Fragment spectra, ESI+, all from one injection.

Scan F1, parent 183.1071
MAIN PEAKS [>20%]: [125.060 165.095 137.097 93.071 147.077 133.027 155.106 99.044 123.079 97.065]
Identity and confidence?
No formula scored well. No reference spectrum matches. It comes off at 1.3 min.

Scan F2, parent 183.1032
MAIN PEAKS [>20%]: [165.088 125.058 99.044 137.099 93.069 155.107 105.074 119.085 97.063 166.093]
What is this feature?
Losses from the precursor: CO to 155.107. Low-mass fragments fit 119.085 C9H11+, 99.044 C5H7O2+. No formula scored well. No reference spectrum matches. It comes off at 1.4 min.

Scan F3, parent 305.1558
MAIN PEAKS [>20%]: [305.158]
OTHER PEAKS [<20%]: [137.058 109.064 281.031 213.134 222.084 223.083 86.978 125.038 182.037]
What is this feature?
Best ion formula, uncertain: C12H26NaO7+. This ion alone may not settle the call. It comes off at 1.3 min.

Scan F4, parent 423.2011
MAIN PEAKS [>20%]: [225.108 223.094 [C10H16NaO4+]]
OTHER PEAKS [<20%]: [291.083 [C13H16NaO6+] 226.114 267.126 236.977 267.158 [C15H23O4+] 349.022 345.121 326.995]
Best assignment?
Best ion formula, uncertain: C20H32NaO8+. A better scan would help confirm this. Confidence 0.74. It comes off at 1.3 min.

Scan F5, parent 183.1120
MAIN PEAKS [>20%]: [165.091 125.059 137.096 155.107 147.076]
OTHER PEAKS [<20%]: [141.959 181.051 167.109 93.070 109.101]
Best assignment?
Best ion formula, uncertain: C9H15N2O2+. A better scan would help confirm this. It comes off at 1.2 min.

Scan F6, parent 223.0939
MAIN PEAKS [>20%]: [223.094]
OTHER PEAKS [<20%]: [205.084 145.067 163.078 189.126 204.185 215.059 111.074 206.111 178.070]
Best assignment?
Best ion formula, uncertain: C10H16NaO4+. It comes off at 1.4 min.

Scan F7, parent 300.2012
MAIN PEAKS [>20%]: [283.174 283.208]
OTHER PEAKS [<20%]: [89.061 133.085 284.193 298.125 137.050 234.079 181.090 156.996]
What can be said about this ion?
Best ion formula, uncertain: C12H30NO7+. A better scan would help confirm this. It comes off at 1.4 min.

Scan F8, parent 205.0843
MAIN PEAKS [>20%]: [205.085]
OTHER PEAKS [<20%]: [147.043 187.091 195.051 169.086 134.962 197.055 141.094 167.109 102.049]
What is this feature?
Low-mass fragments fit 169.086 C9H13O3+. No formula scored well. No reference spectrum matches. It comes off at 1.2 min.
